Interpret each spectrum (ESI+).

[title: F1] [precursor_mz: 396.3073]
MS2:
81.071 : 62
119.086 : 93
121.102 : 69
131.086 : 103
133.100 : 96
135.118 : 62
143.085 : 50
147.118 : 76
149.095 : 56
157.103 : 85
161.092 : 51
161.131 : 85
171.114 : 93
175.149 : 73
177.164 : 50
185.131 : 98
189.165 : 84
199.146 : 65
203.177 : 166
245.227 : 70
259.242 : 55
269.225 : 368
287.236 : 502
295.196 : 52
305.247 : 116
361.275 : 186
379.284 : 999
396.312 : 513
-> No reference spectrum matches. No formula scored well. Fragments with one fitting formula: 161.092 C6H13N2O3+, 143.085 C11H11+, 135.118 C10H15+, 131.086 C10H11+, 121.102 C9H13+, 119.086 C9H11+, 81.071 C6H9+. tR 2.1 min.

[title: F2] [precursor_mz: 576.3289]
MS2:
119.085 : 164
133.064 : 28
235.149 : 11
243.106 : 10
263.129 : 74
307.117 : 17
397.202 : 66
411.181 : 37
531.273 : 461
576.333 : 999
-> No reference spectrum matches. No formula scored well. Precursor loses C2H7N to 531.273. Fragments with one fitting formula: 119.085 C9H11+. tR 2.2 min.

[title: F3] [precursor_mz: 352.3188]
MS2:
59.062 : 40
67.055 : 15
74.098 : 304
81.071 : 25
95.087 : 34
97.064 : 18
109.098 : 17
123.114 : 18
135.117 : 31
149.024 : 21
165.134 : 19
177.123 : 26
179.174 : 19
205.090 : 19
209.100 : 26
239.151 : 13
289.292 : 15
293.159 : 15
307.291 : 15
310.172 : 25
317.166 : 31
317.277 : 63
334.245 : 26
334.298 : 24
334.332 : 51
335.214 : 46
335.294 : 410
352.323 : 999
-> Ion formula probably C22H42NO2+. This scan alone may not settle the call. tR 2.2 min.

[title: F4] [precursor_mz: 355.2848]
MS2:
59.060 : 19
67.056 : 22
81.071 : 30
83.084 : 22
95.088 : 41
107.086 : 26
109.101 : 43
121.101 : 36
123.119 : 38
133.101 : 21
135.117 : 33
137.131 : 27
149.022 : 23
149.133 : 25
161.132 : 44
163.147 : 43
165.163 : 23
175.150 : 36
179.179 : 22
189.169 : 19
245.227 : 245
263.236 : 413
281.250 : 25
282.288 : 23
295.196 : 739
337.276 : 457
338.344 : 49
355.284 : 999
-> The ion is C21H39O4+. This scan alone may not settle the call. tR 2.2 min.

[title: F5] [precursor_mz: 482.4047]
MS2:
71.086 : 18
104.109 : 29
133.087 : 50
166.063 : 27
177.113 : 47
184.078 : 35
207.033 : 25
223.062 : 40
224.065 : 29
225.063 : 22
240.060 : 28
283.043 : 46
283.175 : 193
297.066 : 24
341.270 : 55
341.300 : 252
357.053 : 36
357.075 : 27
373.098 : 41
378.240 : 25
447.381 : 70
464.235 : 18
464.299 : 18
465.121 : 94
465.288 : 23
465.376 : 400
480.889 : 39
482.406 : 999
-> Likely formula C25H52O7 ([M+NH4]+, ion C25H56NO7+). This scan alone may not settle the call. (p = 0.87). tR 2.2 min.
Peak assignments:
71.086: C5H11+
283.175: C12H27O7+
465.376: C25H53O7+
482.406: precursor
Ranked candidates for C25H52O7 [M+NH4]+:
CCCCCCCCCCCCCOCCOCCOCCOCCOCCOCCO (0.23)
CCCCCCCCCCCC(C)OCCOCCOCCOCCOCCOCCO (in silico) (0.04)
not listed (0.73)

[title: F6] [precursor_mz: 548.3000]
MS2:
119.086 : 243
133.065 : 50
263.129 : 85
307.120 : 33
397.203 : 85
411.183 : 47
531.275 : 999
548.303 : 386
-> Likely formula C33H38O6 ([M+NH4]+, ion C33H42NO6+). (p = 0.90). tR 2.2 min.
Peak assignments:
119.086: C9H11+
133.065: C9H9O+
263.129: C15H19O4+
531.275: C33H39O6+
548.303: precursor

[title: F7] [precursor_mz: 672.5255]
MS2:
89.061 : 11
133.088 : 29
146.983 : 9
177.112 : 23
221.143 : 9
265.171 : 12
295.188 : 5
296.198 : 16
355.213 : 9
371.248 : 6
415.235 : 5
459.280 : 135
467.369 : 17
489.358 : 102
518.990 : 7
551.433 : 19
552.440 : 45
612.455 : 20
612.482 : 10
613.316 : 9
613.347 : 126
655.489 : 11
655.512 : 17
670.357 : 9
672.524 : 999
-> Ion formula probably C34H74NO11+. This scan alone may not settle the call. tR 2.2 min.

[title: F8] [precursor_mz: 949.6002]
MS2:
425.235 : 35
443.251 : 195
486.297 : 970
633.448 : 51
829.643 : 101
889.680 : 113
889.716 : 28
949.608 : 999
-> Probably LPE O-18:2, C23H46NO6P, as [2M+Na]+. Another ion of the same compound would help confirm this. (p = 0.88). tR 2.3 min.
Peak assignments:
829.643: C44H91N2NaO8P+
949.608: precursor

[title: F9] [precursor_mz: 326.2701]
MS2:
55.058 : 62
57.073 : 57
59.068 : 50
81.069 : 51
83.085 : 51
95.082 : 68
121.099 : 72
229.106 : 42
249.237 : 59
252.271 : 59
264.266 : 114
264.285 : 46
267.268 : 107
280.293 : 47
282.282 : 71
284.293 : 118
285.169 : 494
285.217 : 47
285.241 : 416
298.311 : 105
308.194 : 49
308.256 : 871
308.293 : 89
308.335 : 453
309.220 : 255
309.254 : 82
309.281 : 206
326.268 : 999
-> Ion formula probably C19H36NO3+. This scan alone may not settle the call. tR 2.3 min.

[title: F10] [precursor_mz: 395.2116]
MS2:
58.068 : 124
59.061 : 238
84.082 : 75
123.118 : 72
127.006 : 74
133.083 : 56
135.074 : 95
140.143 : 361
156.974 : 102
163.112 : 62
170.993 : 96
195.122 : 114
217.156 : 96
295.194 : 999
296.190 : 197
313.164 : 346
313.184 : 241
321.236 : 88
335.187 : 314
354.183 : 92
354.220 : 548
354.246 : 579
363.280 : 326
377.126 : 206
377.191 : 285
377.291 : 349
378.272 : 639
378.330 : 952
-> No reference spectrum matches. No formula scored well. Fragments with one fitting formula: 140.143 C9H18N+, 123.118 C9H15+. tR 2.3 min.

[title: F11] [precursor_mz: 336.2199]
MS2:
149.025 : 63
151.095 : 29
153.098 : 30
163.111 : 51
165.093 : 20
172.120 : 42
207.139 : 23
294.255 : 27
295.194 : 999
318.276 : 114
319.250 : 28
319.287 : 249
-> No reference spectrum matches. Ranked ion formulas (unconfirmed): C16H34NO4S+ (37% of fragment height). tR 2.3 min.

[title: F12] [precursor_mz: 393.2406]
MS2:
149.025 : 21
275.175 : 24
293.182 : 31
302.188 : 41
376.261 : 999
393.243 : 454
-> The ion is C21H38KO4+. Another ion of the same compound would help confirm this. Some main peaks are unassigned, so the spectrum may be mixed. tR 2.3 min.

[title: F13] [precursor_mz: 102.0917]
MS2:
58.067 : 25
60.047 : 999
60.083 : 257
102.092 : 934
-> Ion formula probably C5H12NO+. tR 2.3 min.

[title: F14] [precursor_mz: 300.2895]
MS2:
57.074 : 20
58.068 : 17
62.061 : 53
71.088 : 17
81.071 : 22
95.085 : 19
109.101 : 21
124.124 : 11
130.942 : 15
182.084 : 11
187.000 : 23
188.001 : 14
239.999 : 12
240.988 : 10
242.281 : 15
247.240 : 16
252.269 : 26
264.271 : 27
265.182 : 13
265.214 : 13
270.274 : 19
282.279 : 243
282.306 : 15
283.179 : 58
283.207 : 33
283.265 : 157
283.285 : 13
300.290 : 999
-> Tentatively Palmitoylethanolamide, CCCCCCCCCCCCCCCC(=O)NCCO or a related isomer (C18H37NO2, [M+H]+). (p = 0.52). tR 2.4 min.
Peak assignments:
81.071: C6H9+
95.085: C7H11+
109.101: C8H13+
252.269: C17H34N+
282.279: C18H36NO+
283.265: C18H35O2+
300.290: precursor
Ranked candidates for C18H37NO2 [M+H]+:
Palmitoylethanolamide, CCCCCCCCCCCCCCCC(=O)NCCO (0.52)
not listed (0.48)

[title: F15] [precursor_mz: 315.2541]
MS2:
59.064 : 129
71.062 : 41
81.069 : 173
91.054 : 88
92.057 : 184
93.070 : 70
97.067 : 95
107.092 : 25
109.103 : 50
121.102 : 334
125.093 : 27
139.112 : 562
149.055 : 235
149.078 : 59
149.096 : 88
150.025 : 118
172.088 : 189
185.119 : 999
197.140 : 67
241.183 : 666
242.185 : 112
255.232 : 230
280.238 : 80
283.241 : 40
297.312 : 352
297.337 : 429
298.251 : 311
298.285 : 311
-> The ion is C18H35O4+. tR 2.4 min.

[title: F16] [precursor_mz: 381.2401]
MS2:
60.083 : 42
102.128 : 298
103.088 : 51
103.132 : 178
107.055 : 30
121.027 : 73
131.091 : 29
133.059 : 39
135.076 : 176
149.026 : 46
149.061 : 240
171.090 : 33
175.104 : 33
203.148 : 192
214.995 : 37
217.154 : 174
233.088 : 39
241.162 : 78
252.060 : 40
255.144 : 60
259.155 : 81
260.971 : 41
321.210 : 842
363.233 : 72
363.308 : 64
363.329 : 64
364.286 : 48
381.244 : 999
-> Ion formula probably C25H33O3+. This scan alone may not settle the call. tR 2.4 min.

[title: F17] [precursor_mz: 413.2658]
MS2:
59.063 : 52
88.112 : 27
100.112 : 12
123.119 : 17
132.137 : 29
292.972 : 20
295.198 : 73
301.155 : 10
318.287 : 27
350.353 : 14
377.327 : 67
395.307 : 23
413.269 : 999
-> Ion formula probably C24H38NaO4+. This scan alone may not settle the call. tR 2.4 min.

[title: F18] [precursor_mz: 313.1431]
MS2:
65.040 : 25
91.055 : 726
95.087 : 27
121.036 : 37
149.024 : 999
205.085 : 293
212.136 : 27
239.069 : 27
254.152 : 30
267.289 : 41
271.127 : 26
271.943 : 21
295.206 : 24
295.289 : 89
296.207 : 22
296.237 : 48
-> Ion formula probably C19H21O4+. Another ion of the same compound would help confirm this. (p = 0.61). tR 2.4 min.
Peak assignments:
149.024: C8H5O3+
205.085: C12H13O3+

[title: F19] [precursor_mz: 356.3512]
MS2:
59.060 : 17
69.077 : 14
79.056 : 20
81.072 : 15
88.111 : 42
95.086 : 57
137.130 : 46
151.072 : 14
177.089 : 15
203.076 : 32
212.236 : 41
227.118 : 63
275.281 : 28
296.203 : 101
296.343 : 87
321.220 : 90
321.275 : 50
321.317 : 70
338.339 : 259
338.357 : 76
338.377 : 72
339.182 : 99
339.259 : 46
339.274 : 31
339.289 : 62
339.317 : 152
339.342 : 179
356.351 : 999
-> Ion formula probably C22H46NO2+. tR 2.4 min.

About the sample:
Organism or sample type: Mus musculus
Treatment: high-fat diet plus streptozotocin
Strain: C57BL/6
Time: 24 weeks of age
Material: dorsal root ganglia
Project: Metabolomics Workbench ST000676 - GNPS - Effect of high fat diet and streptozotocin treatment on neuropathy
